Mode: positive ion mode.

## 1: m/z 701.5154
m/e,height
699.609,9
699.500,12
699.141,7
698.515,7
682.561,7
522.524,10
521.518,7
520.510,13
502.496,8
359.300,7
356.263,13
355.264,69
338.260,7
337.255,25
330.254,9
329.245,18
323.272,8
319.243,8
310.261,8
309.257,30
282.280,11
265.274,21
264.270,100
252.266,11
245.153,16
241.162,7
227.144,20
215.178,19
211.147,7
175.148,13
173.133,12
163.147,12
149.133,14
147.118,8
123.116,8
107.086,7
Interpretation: By mass alone: 173.133 C13H17+, 149.133 C11H17+, 147.118 C11H15+, 107.086 C8H11+. It comes off at 8.8 min.

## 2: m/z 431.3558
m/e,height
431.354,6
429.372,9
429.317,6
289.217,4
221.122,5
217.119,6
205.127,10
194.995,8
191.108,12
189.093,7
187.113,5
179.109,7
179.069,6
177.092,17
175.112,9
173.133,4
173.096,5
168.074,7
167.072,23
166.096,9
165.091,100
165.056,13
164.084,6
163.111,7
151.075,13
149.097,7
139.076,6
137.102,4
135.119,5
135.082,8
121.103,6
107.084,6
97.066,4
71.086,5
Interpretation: Ranked ion formulas (unconfirmed): C25H51O3S+, score 0.16. By mass alone: 149.097 C10H13O+. It comes off at 9.9 min.

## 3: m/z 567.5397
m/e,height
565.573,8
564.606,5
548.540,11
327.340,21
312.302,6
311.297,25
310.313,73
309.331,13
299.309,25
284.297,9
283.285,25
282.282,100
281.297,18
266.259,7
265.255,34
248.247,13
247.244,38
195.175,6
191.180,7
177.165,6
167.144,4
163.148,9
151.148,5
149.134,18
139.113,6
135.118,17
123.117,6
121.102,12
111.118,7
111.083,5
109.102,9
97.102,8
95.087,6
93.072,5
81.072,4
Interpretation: By mass alone: 163.148 C12H19+, 151.148 C11H19+, 123.117 C9H15+, 121.102 C9H13+, 97.102 C7H13+. It comes off at 10.0 min.

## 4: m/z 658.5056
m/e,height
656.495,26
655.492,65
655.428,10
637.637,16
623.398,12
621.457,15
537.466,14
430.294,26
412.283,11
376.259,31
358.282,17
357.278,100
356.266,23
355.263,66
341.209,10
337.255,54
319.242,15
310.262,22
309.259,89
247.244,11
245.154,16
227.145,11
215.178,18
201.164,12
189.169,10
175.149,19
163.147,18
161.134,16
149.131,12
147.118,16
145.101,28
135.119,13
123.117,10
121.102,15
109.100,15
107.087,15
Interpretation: Best ion formula, uncertain: C40H68NO6+. (p = 0.54). It comes off at 8.5 min.

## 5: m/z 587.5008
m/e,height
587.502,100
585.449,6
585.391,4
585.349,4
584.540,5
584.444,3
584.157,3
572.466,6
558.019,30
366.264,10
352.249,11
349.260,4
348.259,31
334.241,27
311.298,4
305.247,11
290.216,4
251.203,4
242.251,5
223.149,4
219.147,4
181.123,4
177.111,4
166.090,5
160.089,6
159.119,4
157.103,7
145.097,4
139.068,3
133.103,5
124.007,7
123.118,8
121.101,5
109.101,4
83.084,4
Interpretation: By mass alone: 145.097 C6H13N2O2+, 121.101 C9H13+, 109.101 C8H13+. It comes off at 7.8 min.

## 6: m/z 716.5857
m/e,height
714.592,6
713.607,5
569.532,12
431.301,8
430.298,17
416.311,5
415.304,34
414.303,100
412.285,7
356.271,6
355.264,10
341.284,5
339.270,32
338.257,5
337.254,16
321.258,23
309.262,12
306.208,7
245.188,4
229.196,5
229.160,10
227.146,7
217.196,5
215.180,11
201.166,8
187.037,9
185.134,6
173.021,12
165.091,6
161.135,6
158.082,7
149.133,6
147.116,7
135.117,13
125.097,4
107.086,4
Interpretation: By mass alone: 149.133 C11H17+, 135.117 C10H15+. It comes off at 9.3 min.

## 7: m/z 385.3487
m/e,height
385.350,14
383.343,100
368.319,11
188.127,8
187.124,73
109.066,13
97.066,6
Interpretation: By mass alone: 109.066 C7H9O+, 97.066 C6H9O+. It comes off at 9.4 min.

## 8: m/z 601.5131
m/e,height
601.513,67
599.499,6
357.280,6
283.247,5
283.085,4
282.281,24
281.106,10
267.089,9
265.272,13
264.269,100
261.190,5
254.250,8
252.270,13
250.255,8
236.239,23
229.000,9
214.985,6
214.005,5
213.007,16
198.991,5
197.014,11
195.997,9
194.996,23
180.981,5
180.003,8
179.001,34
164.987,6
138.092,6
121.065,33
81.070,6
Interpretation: By mass alone: 138.092 C8H12NO+, 121.065 C8H9O+, 81.070 C6H9+. It comes off at 9.0 min.

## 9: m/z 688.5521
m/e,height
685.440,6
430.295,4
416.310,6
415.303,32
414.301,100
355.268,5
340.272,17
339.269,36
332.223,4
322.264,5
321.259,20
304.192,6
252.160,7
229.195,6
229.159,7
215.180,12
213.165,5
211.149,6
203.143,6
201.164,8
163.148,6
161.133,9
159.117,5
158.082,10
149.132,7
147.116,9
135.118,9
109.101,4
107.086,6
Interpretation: [M+H]+ of C42H73NO6; a weak lead is CCCCCCCCCCCCCCCC(=O)OC1CCC2(C)C(CCC3C2CC(O)C2(C)C(C(C)CCC(=O)NCC(=O)O)CCC32)C1 or something close to it. Likely class: Steroids and steroid derivatives. (p = 0.52). It comes off at 8.7 min.
Chance of each structure for C42H73NO6 [M+H]+: CCCCCCCCCCCCCCCC(=O)OC1CCC2(C)C(CCC3C2CC(O)C2(C)C(C(C)CCC(=O)NCC(=O)O)CCC32)C1: 0.27; none of these: 0.73

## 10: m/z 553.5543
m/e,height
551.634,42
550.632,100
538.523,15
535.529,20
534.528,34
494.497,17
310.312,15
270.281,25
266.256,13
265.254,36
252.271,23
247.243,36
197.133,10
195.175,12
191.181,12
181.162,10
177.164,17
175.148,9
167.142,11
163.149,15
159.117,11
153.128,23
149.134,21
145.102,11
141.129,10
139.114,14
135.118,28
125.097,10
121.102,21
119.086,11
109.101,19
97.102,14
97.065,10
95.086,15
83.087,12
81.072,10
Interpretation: By mass alone: 163.149 C12H19+, 153.128 C10H17O+, 145.102 C11H13+, 135.118 C10H15+, 121.102 C9H13+, 109.101 C8H13+, 97.102 C7H13+, 95.086 C7H11+. It comes off at 9.6 min.

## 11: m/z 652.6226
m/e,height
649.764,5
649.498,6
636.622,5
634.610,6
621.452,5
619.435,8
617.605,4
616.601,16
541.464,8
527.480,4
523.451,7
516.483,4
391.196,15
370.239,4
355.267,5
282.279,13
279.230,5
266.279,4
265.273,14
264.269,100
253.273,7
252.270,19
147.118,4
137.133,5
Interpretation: C41H82NO4+; most likely C41H81NO4 as [M+H]+. No structure assigned. Likely class: Sphingolipids. A better scan would help confirm this. (p = 0.90). It comes off at 8.2 min.

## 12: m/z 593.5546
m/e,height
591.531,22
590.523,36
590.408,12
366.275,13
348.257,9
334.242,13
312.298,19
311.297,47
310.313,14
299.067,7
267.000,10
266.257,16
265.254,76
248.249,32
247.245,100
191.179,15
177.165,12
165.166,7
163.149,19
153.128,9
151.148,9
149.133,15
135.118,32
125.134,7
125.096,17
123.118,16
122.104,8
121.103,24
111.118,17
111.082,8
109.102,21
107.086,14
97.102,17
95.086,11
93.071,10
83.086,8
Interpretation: By mass alone: 153.128 C10H17O+, 151.148 C11H19+, 149.133 C11H17+, 123.118 C9H15+, 107.086 C8H11+, 97.102 C7H13+, 95.086 C7H11+, 83.086 C6H11+. It comes off at 9.9 min.
